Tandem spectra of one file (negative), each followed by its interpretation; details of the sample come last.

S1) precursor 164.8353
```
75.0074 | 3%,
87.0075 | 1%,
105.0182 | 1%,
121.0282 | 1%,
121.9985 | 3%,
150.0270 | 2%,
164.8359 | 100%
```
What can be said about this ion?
Not annotated. Retention 6.6 min. Energy setting: 30.

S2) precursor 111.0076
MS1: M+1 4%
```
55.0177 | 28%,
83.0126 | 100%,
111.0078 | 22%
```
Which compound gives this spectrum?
Likely formula C5H4O3 ([M-H]-, ion C5H3O3-). Estimated probability 0.80. Retention 6.6 min. Energy setting: 30.
Assigned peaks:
  m/z 111.0078 C5H3O3- (precursor)
  m/z 83.0126 C4H3O2- (loss of CO)
  m/z 55.0177 C3H3O- (loss of C2O2)

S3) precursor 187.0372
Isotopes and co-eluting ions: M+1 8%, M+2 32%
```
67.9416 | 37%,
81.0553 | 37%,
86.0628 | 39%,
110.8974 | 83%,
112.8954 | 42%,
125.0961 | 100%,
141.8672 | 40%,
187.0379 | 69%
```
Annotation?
Likely inorganic or metal-containing ion. Estimated probability 0.80. Retention 6.6 min. Energy setting: 30.

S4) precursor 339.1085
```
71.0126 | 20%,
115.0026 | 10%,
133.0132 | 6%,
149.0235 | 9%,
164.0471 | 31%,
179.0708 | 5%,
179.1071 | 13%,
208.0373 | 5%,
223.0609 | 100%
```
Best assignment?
Likely formula C16H20O8 ([M-H]-, ion C16H19O8-). Estimated probability 0.84. The spectrum may be mixed. Retention 6.6 min. Energy setting: 30.
Assigned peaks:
  m/z 223.0609 C11H11O5- (loss of C5H8O3)
  m/z 179.1071 C11H15O2- (loss of C5H4O6)
  m/z 179.0708 C10H11O3- (loss of C6H8O5)
  m/z 164.0471 C9H8O3-•
  m/z 149.0235 C8H5O3- (loss of C8H14O5)
  m/z 133.0132 C4H5O5-
  m/z 115.0026 C4H3O4-
  m/z 71.0126 C3H3O2-

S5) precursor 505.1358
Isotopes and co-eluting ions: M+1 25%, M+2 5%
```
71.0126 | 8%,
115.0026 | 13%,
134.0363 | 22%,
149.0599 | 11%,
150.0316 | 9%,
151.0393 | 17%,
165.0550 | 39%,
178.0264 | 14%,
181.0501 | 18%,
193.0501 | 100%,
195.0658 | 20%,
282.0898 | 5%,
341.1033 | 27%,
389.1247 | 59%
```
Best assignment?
[M-H]- of C24H26O12; best candidate, uncertain: Feruloylmalate(4-O-8)Coniferyl alcohol-2, COc1cc(C(O)C(CO)Oc2ccc(C=CC(=O)OC(CC(=O)O)C(=O)O)cc2OC)ccc1O. Estimated probability 0.65. Retention 6.7 min. Energy setting: 30.
Possible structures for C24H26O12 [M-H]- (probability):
  65% Feruloylmalate(4-O-8)Coniferyl alcohol-2, COc1cc(C(O)C(CO)Oc2ccc(C=CC(=O)OC(CC(=O)O)C(=O)O)cc2OC)ccc1O
  35% none of these
Assigned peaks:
  m/z 195.0658 C10H11O4-
  m/z 193.0501 C10H9O4-
  m/z 181.0501 C9H9O4-
  m/z 178.0264 C9H6O4-•
  m/z 165.0550 C9H9O3-
  m/z 151.0393 C8H7O3-
  m/z 149.0599 C9H9O2-
  m/z 134.0363 C8H6O2-•
  m/z 115.0026 C4H3O4-
  m/z 71.0126 C3H3O2-

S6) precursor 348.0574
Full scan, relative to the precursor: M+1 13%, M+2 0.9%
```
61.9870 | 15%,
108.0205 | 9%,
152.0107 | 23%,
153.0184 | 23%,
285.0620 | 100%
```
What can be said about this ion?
Unknown. Retention 6.7 min. Energy setting: 30.

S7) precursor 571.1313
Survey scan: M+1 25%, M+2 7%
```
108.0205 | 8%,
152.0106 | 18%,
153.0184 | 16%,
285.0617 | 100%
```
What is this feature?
Ion formula C24H27O16-; adduct and structure open. Retention 6.7 min. Energy setting: 30.

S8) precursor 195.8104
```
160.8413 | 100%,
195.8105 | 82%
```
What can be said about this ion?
Likely inorganic or metal-containing ion. Estimated probability 0.80. Retention 6.7 min. Energy setting: 30.

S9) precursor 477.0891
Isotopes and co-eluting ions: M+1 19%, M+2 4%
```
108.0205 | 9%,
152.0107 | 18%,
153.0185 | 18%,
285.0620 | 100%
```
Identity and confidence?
Formula candidates: C19H25O10S2- (100% of fragment height). Retention 6.7 min. Energy setting: 30.

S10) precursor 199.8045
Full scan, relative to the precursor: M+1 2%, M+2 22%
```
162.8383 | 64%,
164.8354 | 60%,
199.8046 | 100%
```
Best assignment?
Likely inorganic or metal-containing ion. A better scan would help confirm this. Estimated probability 0.78. Retention 6.7 min. Energy setting: 30.

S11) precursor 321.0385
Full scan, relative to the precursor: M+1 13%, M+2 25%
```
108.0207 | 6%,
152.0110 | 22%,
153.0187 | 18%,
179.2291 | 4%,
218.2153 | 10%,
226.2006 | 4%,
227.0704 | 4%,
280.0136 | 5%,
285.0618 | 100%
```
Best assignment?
Tentative composition C12H14ClO8-. Retention 6.7 min. Energy setting: 30.

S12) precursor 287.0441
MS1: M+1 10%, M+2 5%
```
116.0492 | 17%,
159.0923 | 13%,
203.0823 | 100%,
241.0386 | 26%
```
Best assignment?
By mass alone: 116.0492 C8H6N-. Formula candidates: C11H12ClN2O5- (72% of fragment height). Retention 6.8 min. Energy setting: 30.

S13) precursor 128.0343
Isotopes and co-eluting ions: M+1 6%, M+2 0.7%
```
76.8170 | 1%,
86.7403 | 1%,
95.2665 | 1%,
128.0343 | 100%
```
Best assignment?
Ion formula C5H6NO3-; adduct and structure open. A better scan would help confirm this. Retention 6.8 min. Energy setting: 30.

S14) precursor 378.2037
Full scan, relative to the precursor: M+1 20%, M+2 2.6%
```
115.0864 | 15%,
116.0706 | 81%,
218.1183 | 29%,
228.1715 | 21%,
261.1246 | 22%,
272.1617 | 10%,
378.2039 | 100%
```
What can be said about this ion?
Formula candidates: C19H28N3O5- (96% of fragment height). The first would be C19H29N3O5 as [M-H]-. If C19H28N3O5-: fragments: 272.1617 C17H22NO2-, 218.1183 C13H16NO2-, 116.0706 C5H10NO2-, 115.0864 C5H11N2O-. Retention 6.8 min. Energy setting: 30.

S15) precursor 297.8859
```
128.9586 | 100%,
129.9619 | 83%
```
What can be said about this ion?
Likely inorganic or metal-containing ion. Estimated probability 0.65. Retention 6.8 min. Energy setting: 30.

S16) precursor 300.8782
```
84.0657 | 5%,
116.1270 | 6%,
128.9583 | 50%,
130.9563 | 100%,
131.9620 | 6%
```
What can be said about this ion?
Likely inorganic or metal-containing ion. Estimated probability 0.65. Retention 6.9 min. Energy setting: 30.

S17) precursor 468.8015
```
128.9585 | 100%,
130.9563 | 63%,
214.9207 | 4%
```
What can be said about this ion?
Likely inorganic or metal-containing ion. A better scan would help confirm this. Estimated probability 0.78. Retention 6.9 min. Energy setting: 30.

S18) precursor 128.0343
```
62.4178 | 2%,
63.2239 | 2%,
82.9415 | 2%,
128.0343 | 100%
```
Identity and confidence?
Ion formula C5H6NO3-; adduct and structure open. A better scan would help confirm this. Retention 6.9 min. Energy setting: 30.

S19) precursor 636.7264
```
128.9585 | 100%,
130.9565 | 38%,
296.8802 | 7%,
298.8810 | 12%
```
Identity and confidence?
Likely inorganic or metal-containing ion. Estimated probability 0.80. Retention 6.9 min. Energy setting: 30.

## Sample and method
Organism: Arabidopsis thaliana
Instrument: Thermo Q Exactive HF hybrid Orbitrap
Preparation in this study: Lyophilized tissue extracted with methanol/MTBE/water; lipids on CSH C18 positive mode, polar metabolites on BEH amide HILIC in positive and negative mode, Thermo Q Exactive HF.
Method: HILIC amide, negative mode
Material: plant tissue
Dataset: Arabidopsis Nit1 knockout metabolomics
